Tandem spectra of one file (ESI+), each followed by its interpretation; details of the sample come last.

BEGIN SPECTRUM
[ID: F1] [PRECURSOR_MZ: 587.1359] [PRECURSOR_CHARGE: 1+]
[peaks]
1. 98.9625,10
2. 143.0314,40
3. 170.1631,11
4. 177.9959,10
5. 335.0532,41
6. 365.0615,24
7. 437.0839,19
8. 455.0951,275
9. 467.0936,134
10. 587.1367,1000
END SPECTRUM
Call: Likely formula C26H28O14 ([M+Na]+, ion C26H28NaO14+). Class: Flavonoids. Estimated probability 0.99. Retention time: 4.3 min.
Chance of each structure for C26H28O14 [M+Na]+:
  O=c1cc(-c2ccc(O)cc2)oc2c(C3OC(CO)C(O)C(O)C3OC3OC(CO)C(O)C3O)c(O)cc(O)c12 0.28
  O=c1cc(-c2ccc(O)cc2)oc2c(C3OC(CO)C(O)C(O)C3OC3OCC(O)C(O)C3O)c(O)cc(O)c12 0.04
  none of these 0.68
Peaks:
  587.1367: C26H28NaO14+ precursor
  467.0936: C22H20NaO10+
  455.0951: C21H20NaO10+
  437.0839: C21H18NaO9+
  335.0532: C17H12NaO6+
  143.0314: C4H8NaO4+

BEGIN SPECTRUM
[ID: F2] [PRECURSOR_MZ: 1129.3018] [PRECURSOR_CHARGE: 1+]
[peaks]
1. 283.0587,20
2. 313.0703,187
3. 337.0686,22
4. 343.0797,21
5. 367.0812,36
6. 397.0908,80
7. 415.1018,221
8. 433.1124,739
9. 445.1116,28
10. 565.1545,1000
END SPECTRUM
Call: Composition C52H57O28+; not identified further. Estimated probability 0.99. Retention time: 4.3 min.
Peaks:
  433.1124: C21H21O10+
  415.1018: C21H19O9+
  397.0908: C21H17O8+
  313.0703: C17H13O6+

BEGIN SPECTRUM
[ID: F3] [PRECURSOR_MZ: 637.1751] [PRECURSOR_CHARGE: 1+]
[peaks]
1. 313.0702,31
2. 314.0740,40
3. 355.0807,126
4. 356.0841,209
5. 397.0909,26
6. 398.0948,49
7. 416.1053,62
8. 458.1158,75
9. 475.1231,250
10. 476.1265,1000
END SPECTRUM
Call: Likely formula C29H32O16 ([M+H]+, ion C29H33O16+). Much of the strong signal is not assigned to this ion. Retention time: 4.4 min.

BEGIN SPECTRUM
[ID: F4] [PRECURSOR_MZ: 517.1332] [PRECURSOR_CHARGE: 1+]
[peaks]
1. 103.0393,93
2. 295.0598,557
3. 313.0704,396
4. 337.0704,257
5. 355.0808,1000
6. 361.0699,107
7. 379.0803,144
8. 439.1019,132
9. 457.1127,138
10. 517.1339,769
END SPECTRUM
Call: [M+H]+ of C25H24O12; a weak lead is CC(=O)OCC1OC(c2c(O)cc3oc(-c4ccc(O)cc4)cc(=O)c3c2O)C(OC(C)=O)C(O)C1O or something close to it. Class: Flavonoids. Estimated probability 0.52. Retention time: 4.8 min.
Peaks:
  517.1339: C25H25O12+ precursor
  457.1127: C23H21O10+ loss of C2H4O2
  439.1019: C23H19O9+ loss of C2H6O3
  379.0803: C21H15O7+
  355.0808: C19H15O7+
  337.0704: C19H13O6+
  313.0704: C17H13O6+
  295.0598: C17H11O5+
  103.0393: C4H7O3+

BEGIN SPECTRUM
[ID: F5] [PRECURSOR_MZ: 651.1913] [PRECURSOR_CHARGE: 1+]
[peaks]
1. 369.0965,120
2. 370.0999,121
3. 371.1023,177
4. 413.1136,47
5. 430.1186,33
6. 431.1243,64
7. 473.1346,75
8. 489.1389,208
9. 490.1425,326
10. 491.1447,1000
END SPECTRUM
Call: Composition C30H35O16+; not identified further. A better scan would help confirm this. Much of the strong signal is not assigned to this ion. Retention time: 4.9 min.

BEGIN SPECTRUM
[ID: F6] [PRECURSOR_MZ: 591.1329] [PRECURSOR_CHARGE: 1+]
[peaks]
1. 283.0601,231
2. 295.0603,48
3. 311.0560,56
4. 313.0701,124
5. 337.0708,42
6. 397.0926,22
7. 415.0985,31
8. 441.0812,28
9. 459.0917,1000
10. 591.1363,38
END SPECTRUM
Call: Ion formula probably C27H27O15+. A better scan would help confirm this. Estimated probability 0.73. Retention time: 5.1 min.
Peaks:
  591.1363: C27H27O15+ precursor
  459.0917: C22H19O11+
  337.0708: C19H13O6+
  313.0701: C17H13O6+
  311.0560: C17H11O6+
  295.0603: C17H11O5+
  283.0601: C16H11O5+

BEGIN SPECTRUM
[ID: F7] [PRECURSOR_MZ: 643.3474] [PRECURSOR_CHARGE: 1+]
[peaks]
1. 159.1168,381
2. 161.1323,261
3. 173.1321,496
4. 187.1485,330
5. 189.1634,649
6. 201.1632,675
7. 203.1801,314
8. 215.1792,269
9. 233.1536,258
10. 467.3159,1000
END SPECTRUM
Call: Ion formula probably C36H51O10+. Estimated probability 0.76. Retention time: 5.6 min.
Peaks:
  467.3159: C30H43O4+
  233.1536: C15H21O2+
  215.1792: C16H23+
  203.1801: C15H23+
  201.1632: C15H21+
  189.1634: C14H21+
  187.1485: C14H19+
  173.1321: C13H17+
  161.1323: C12H17+
  159.1168: C12H15+

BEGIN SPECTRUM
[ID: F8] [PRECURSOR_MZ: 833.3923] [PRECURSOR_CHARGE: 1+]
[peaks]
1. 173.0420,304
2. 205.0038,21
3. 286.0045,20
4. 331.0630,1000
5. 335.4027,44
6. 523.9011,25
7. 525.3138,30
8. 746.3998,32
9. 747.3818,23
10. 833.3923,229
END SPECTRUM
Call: Ion formula probably C41H62NaO16+. A better scan would help confirm this. Estimated probability 0.78. Retention time: 5.6 min.
Peaks:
  833.3923: C41H62NaO16+ precursor
  331.0630: C11H16NaO10+
  173.0420: C5H10NaO5+

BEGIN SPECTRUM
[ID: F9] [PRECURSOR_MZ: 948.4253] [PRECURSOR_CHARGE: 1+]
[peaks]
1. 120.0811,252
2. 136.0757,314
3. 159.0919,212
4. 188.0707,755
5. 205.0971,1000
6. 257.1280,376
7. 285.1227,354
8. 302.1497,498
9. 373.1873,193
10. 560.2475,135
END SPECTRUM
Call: Ion formula probably C49H58N9O11+. Estimated probability 0.72. Retention time: 5.7 min.
Peaks:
  302.1497: C16H20N3O3+
  285.1227: C16H17N2O3+
  257.1280: C15H17N2O2+
  205.0971: C11H13N2O2+
  188.0707: C11H10NO2+
  159.0919: C10H11N2+
  136.0757: C8H10NO+
  120.0811: C8H10N+

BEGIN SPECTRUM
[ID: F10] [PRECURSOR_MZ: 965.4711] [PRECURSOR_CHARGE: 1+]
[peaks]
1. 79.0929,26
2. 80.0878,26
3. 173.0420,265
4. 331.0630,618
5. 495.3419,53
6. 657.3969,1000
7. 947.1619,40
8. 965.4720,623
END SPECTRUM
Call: [M+Na]+ of C47H74O19; a weak lead is CC1(C)CCC2(C(=O)OC3OC(CO)C(O)C(O)C3O)CCC3(C)C(=CCC4C5(C)CCC(OC6OC(C(=O)O)C(O)C(OC7OCC(O)C(O)C7O)C6O)C(C)(CO)C5CCC43C)C2C1 or something close to it. Class: Prenol lipids. Estimated probability 0.52. Retention time: 5.7 min.
Peaks:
  965.4720: C47H74NaO19+ precursor
  331.0630: C11H16NaO10+
  173.0420: C5H10NaO5+

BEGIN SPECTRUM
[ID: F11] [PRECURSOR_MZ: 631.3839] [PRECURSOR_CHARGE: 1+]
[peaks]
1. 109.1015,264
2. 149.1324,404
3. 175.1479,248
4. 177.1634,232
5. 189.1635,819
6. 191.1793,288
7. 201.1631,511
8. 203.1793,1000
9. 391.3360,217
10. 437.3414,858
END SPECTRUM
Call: [M+H-H2O]+ of C36H56O10; a weak lead is CC1(C)CCC2(C(=O)O)CCC3(C)C(=CCC4C5(C)CCC(OC6OC(C(=O)O)C(O)C(O)C6O)C(C)(CO)C5CCC43C)C2C1 or something close to it. Estimated probability 0.58. Retention time: 5.7 min.
Chance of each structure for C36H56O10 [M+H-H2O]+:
  CC1(C)CCC2(C(=O)O)CCC3(C)C(=CCC4C5(C)CCC(OC6OC(C(=O)O)C(O)C(O)C6O)C(C)(CO)C5CCC43C)C2C1 0.27
  none of these 0.73
Peaks:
  437.3414: C30H45O2+
  391.3360: C29H43+
  203.1793: C15H23+
  201.1631: C15H21+
  191.1793: C14H23+
  189.1635: C14H21+
  177.1634: C13H21+
  175.1479: C13H19+
  149.1324: C11H17+
  109.1015: C8H13+

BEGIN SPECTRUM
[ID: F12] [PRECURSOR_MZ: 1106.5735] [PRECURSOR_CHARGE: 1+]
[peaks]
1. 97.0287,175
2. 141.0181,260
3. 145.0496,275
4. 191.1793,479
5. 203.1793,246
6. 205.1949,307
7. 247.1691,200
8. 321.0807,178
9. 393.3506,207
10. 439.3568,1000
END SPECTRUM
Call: Likely formula C53H84O23 ([M+NH4]+, ion C53H88NO23+). Class: Prenol lipids. Estimated probability 0.95. Retention time: 5.9 min.
Chance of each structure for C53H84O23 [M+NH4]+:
  CC1(C)CCC2(C(=O)OC3OC(CO)C(O)C(O)C3O)CCC3(C)C(=CCC4C5(C)CCC(OC6OC(C(=O)O)C(O)C(OC7OC(CO)C(O)C(O)C7O)C6OC6OC(CO)C(O)C6O)C(C)(C)C5CCC43C)C2C1 0.07
  Kalopanax-Saponin F, CC1(C)CCC2(C(=O)OC3OC(CO)C(O)C(O)C3O)CCC3(C)C(=CCC4C5(C)CCC(OC6OC(C(=O)O)C(O)C(OC7OC(CO)C(O)C(O)C7O)C6OC6OCC(O)C(O)C6O)C(C)(C)C5CCC43C)C2C1 0.05
  Tarasaponin IV, CC1(C)CCC2(C(=O)OC3OC(CO)C(O)C(O)C3O)CCC3(C)C(=CCC4C5(C)CCC(OC6OC(C(=O)O)C(OC7OC(CO)C(O)C7O)C(O)C6OC6OC(CO)C(O)C(O)C6O)C(C)(C)C5CCC43C)C2C1 0.04
  none of these 0.84
Peaks:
  439.3568: C30H47O2+
  393.3506: C29H45+
  321.0807: C12H17O10+
  247.1691: C16H23O2+
  205.1949: C15H25+
  203.1793: C15H23+
  191.1793: C14H23+
  145.0496: C6H9O4+
  141.0181: C6H5O4+
  97.0287: C5H5O2+

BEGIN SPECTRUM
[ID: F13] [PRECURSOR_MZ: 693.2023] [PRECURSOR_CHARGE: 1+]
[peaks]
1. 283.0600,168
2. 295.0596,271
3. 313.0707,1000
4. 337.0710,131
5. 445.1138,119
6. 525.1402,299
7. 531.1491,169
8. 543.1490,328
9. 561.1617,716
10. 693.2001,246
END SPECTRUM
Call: Likely formula C32H36O17 ([M+H]+, ion C32H37O17+). Estimated probability 0.85. Retention time: 5.9 min.
Peaks:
  693.2001: C32H37O17+ precursor
  561.1617: C27H29O13+
  543.1490: C27H27O12+
  531.1491: C26H27O12+
  525.1402: C27H25O11+
  445.1138: C22H21O10+
  337.0710: C19H13O6+
  313.0707: C17H13O6+
  295.0596: C17H11O5+
  283.0600: C16H11O5+

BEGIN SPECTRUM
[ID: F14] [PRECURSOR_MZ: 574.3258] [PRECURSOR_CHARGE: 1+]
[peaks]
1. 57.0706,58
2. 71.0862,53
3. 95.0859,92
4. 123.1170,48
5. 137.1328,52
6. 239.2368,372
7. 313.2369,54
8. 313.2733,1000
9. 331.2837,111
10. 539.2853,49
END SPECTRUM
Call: A weak lead: SQMG 16:0, C25H48O11S, [M+NH4]+. Estimated probability 0.58. Retention time: 6.2 min.
Peaks:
  331.2837: C19H39O4+
  313.2733: C19H37O3+
  313.2369: C18H33O4+
  239.2368: C16H31O+
  137.1328: C10H17+
  123.1170: C9H15+
  95.0859: C7H11+
  71.0862: C5H11+
  57.0706: C4H9+

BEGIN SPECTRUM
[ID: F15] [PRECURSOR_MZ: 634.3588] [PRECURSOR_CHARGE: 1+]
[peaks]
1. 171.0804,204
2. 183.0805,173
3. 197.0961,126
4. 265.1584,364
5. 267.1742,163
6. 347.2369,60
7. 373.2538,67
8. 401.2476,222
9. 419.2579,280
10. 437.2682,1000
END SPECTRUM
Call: Ion formula probably C34H52NO10+. Estimated probability 0.54. Retention time: 6.2 min.
Chance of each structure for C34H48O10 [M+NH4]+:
  CC1=C(COC2OC(CO)C(O)C(O)C2O)C(=O)OC(C(C)C2CCC3C4C(O)C=C5CC=CC(=O)C5(C)C4CCC23C)C1 0.13
  none of these 0.87
Peaks:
  437.2682: C28H37O4+
  347.2369: C25H31O+
  267.1742: C19H23O+
  265.1584: C19H21O+
  197.0961: C14H13O+
  183.0805: C13H11O+
  171.0804: C12H11O+

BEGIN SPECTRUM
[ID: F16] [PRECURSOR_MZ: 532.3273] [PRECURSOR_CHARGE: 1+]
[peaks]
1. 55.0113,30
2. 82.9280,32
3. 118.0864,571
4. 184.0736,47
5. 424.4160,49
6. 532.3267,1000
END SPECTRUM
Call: Small ions: 118.0864 C5H12NO2+. Formula candidates: C30H46NO7+, score 0.24. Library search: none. Retention time: 6.5 min.

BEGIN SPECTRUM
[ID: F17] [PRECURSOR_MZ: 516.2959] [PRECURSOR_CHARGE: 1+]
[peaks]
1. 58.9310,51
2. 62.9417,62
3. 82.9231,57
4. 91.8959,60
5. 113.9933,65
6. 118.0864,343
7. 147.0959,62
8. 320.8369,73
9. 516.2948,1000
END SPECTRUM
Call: Ion formula probably C29H42NO7+. Retention time: 6.5 min.

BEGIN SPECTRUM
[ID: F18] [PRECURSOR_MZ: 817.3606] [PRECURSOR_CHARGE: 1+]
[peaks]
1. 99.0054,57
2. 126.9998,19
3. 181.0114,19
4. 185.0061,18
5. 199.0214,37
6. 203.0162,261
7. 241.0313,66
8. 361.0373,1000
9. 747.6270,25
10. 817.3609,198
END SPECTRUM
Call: Ion formula probably C40H58NaO16+. Estimated probability 0.66. Retention time: 6.9 min.
Peaks:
  817.3609: C40H58NaO16+ precursor
  361.0373: C11H14NaO12+
  241.0313: C8H10NaO7+
  203.0162: C5H8NaO7+
  99.0054: C2H4NaO3+

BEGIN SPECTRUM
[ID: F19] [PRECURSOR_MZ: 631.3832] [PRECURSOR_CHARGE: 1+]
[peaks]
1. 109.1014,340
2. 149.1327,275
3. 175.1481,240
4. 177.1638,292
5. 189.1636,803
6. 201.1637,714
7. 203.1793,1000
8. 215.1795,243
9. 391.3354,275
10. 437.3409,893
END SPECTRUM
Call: [M+H-H2O]+ of C36H56O10; a weak lead is CC1(C)CCC2(C(=O)O)CCC3(C)C(=CCC4C5(C)CCC(OC6OC(C(=O)O)C(O)C(O)C6O)C(C)(CO)C5CCC43C)C2C1 or something close to it. Estimated probability 0.58. Retention time: 7.1 min.
Chance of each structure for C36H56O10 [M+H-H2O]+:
  CC1(C)CCC2(C(=O)O)CCC3(C)C(=CCC4C5(C)CCC(OC6OC(C(=O)O)C(O)C(O)C6O)C(C)(CO)C5CCC43C)C2C1 0.27
  none of these 0.73
Peaks:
  437.3409: C30H45O2+
  391.3354: C29H43+
  215.1795: C16H23+
  203.1793: C15H23+
  201.1637: C15H21+
  189.1636: C14H21+
  177.1638: C13H21+
  175.1481: C13H19+
  149.1327: C11H17+
  109.1014: C8H13+

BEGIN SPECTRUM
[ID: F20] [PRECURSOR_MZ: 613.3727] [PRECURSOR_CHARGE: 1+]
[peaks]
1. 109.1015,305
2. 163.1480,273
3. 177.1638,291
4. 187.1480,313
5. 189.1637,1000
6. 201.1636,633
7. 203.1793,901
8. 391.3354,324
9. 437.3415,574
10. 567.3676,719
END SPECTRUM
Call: [M+H-2H2O]+ of C36H56O10; a weak lead is CC1(C)CCC2(C(=O)O)CCC3(C)C(=CCC4C5(C)CCC(OC6OC(C(=O)O)C(O)C(O)C6O)C(C)(CO)C5CCC43C)C2C1 or something close to it. Class: Prenol lipids. Estimated probability 0.51. Retention time: 7.1 min.
Peaks:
  567.3676: C35H51O6+ loss of CH2O2
  437.3415: C30H45O2+
  391.3354: C29H43+
  203.1793: C15H23+
  201.1636: C15H21+
  189.1637: C14H21+
  187.1480: C14H19+
  177.1638: C13H21+
  163.1480: C12H19+
  109.1015: C8H13+

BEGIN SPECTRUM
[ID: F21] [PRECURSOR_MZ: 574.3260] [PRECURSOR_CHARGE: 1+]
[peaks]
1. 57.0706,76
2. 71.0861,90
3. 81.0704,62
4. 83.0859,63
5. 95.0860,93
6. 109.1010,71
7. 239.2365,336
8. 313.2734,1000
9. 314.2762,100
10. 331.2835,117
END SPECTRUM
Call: A weak lead: SQMG 16:0, C25H48O11S, [M+NH4]+. Estimated probability 0.58. Retention time: 7.2 min.
Peaks:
  331.2835: C19H39O4+
  313.2734: C19H37O3+
  239.2365: C16H31O+
  109.1010: C8H13+
  95.0860: C7H11+
  83.0859: C6H11+
  81.0704: C6H9+
  71.0861: C5H11+
  57.0706: C4H9+

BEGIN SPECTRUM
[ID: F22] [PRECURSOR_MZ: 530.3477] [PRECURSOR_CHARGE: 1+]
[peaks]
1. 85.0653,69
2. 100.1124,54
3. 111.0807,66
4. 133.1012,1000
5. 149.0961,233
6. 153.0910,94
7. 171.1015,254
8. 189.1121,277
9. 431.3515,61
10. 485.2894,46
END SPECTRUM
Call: Likely formula C31H44O6 ([M+NH4]+, ion C31H48NO6+). Class: Benzene and substituted derivatives. Estimated probability 0.89. Retention time: 7.7 min.
Peaks:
  485.2894: C29H41O6+ loss of C2H7N
  431.3515: C28H47O3+ loss of C3HNO3
  189.1121: C9H17O4+
  171.1015: C9H15O3+
  153.0910: C9H13O2+
  149.0961: C10H13O+
  133.1012: C10H13+
  111.0807: C7H11O+
  85.0653: C5H9O+

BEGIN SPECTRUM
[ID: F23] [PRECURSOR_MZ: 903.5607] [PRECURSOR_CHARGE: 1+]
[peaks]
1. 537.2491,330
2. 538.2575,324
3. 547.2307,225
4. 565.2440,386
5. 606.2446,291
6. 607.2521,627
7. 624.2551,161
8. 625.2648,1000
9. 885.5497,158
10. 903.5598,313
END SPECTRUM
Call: [M+H]+ of C55H74N4O7; a weak lead is C=Cc1c(C)c2cc3nc(c4c5nc(cc6[nH]c(cc1[nH]2)c(C)c6CC)C(C)=C5C(=O)OC4(O)C(=O)OC)C(CCC(=O)OCC=C(C)CCCC(C)CCCC(C)CCCC(C)C)C3C or something close to it. Class: Tetrapyrroles and derivatives. Estimated probability 0.61. Retention time: 7.8 min.
Chance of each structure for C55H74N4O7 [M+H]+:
  C=Cc1c(C)c2cc3nc(c4c5nc(cc6[nH]c(cc1[nH]2)c(C)c6CC)C(C)=C5C(=O)OC4(O)C(=O)OC)C(CCC(=O)OCC=C(C)CCCC(C)CCCC(C)CCCC(C)C)C3C 0.61
  none of these 0.39
Peaks:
  903.5598: C55H75N4O7+ precursor
  885.5497: C55H73N4O6+ loss of H2O
  625.2648: C35H37N4O7+
  565.2440: C33H33N4O5+
  547.2307: C30H33N3O7+•
  537.2491: C32H33N4O4+

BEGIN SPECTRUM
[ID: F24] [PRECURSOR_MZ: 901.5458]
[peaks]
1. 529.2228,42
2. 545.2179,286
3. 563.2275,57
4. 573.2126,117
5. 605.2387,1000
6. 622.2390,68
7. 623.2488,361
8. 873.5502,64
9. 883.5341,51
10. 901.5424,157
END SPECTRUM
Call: Ion formula probably C55H73N4O7+. Estimated probability 0.64. Retention time: 8.0 min.
Chance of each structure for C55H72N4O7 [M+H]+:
  C=Cc1c(C)c2cc3nc(c4c5[nH]c(cc6nc(cc1[nH]2)C(C=O)=C6CC)c(C)c5C(=O)C4(O)C(=O)OC)C(CCC(=O)OCC=C(C)CCCC(C)CCCC(C)CCCC(C)C)C3C 0.43
  none of these 0.57
Peaks:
  901.5424: C55H73N4O7+ precursor
  883.5341: C55H71N4O6+ loss of H2O
  873.5502: C54H73N4O6+ loss of CO
  623.2488: C35H35N4O7+
  605.2387: C35H33N4O6+
  573.2126: C34H29N4O5+
  563.2275: C33H31N4O5+
  545.2179: C33H29N4O4+

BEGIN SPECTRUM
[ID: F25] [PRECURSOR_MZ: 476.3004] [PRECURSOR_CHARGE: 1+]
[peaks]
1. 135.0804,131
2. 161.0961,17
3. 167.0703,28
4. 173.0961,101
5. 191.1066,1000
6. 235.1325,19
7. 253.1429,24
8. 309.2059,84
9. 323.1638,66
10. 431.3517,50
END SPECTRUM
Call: Likely CCCCOCCOCC(O)COc1ccc(C(C)(C)c2ccc(OCC3CO3)cc2)cc1 (C27H38O6, [M+NH4]+). Class: Benzene and substituted derivatives. Estimated probability 0.78. Retention time: 8.1 min.
Chance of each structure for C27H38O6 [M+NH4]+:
  CCCCOCCOCC(O)COc1ccc(C(C)(C)c2ccc(OCC3CO3)cc2)cc1 0.78
  none of these 0.22
Peaks:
  309.2059: C18H29O4+ (*C(C)(C)c1ccc(OCC(O)COCCOCCCC)cc1)
  191.1066: C12H15O2+ (*C(C)(C)c1ccc(OCC2CO2)cc1)
  173.0961: C12H13O+
  135.0804: C9H11O+

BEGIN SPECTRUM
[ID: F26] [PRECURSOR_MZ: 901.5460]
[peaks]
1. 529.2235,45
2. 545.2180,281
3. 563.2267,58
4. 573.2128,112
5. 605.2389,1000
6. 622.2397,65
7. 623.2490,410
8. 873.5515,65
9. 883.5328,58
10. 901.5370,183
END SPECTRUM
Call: Ion formula probably C55H73N4O7+. Estimated probability 0.64. Retention time: 8.3 min.
Chance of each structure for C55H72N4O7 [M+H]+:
  C=Cc1c(C)c2cc3nc(c4c5[nH]c(cc6nc(cc1[nH]2)C(C=O)=C6CC)c(C)c5C(=O)C4(O)C(=O)OC)C(CCC(=O)OCC=C(C)CCCC(C)CCCC(C)CCCC(C)C)C3C 0.43
  none of these 0.57
Peaks:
  873.5515: C54H73N4O6+ loss of CO
  623.2490: C35H35N4O7+
  605.2389: C35H33N4O6+
  573.2128: C34H29N4O5+
  563.2267: C33H31N4O5+
  545.2180: C33H29N4O4+

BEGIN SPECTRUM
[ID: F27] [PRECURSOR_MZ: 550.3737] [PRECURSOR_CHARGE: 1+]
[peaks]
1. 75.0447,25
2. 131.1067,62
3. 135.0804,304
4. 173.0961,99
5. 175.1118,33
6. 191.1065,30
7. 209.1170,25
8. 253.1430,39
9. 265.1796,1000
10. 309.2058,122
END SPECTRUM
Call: Tentatively CCCCOCCOCC(O)COc1ccc(C(C)(C)c2ccc(OCC(O)COCCCC)cc2)cc1 (C31H48O7, [M+NH4]+). Class: Benzene and substituted derivatives. Estimated probability 0.65. Retention time: 8.4 min.
Chance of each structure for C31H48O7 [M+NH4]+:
  CCCCOCCOCC(O)COc1ccc(C(C)(C)c2ccc(OCC(O)COCCCC)cc2)cc1 0.65
  CC(C)COCCOCC(O)COc1ccc(C(C)(C)c2ccc(OCC(O)COCC(C)C)cc2)cc1 (in silico) 0.03
  none of these 0.32
Peaks:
  309.2058: C18H29O4+
  265.1796: C16H25O3+
  173.0961: C12H13O+
  135.0804: C9H11O+
  131.1067: C7H15O2+

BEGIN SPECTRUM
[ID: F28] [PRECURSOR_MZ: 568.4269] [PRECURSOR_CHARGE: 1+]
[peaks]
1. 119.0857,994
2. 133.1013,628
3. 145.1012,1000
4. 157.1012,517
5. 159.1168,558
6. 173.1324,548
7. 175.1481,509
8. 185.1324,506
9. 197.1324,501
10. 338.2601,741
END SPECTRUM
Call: Small ions: 173.1324 C13H17+, 159.1168 C12H15+, 157.1012 C12H13+, 145.1012 C11H13+, 133.1013 C10H13+, 119.0857 C9H11+. Formula candidates: C36H59NO2P+, score 0.10. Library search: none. Retention time: 8.4 min.

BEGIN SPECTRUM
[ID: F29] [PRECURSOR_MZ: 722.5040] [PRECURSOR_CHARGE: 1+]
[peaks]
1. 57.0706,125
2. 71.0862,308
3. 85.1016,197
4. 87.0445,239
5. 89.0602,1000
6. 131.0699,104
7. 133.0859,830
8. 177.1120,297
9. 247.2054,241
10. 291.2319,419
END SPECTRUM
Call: [M+NH4]+ of C37H68O12; a weak lead is CCCCCCCCCc1ccc(OCCOCCOCCOCCOCCOCCOCCOCCOCCOCCOCCO)cc1 or something close to it. Class: Phenol ethers. Estimated probability 0.52. Retention time: 8.5 min.
Chance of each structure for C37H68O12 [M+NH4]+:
  CCCCCCCCCc1ccc(OCCOCCOCCOCCOCCOCCOCCOCCOCCOCCOCCO)cc1 0.37
  CCCCCCC(C)(C)c1ccc(OCCOCCOCCOCCOCCOCCOCCOCCOCCOCCOCCO)cc1 0.11
  CCC(C)CCC(CC)c1ccc(OCCOCCOCCOCCOCCOCCOCCOCCOCCOCCOCCO)cc1 0.06
  none of these 0.46
Peaks:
  291.2319: C19H31O2+
  247.2054: C17H27O+
  177.1120: C8H17O4+
  133.0859: C6H13O3+
  131.0699: C6H11O3+
  89.0602: C4H9O2+
  87.0445: C4H7O2+
  85.1016: C6H13+
  71.0862: C5H11+
  57.0706: C4H9+

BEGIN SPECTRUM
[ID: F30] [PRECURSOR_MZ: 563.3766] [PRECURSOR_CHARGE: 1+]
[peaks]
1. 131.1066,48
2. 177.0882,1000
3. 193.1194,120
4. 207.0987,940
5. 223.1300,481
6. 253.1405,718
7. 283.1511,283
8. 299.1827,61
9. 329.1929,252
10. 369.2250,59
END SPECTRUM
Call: Formula candidates: C27H56NaO10+, score 0.19. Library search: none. Retention time: 8.5 min.

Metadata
Source: Beta vulgaris
Instrument: Orbitrap Fusion
Study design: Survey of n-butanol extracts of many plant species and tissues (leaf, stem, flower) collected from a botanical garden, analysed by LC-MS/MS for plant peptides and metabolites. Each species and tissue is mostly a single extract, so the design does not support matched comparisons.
Setting: botanical garden, adult live plants
Material: stem
Data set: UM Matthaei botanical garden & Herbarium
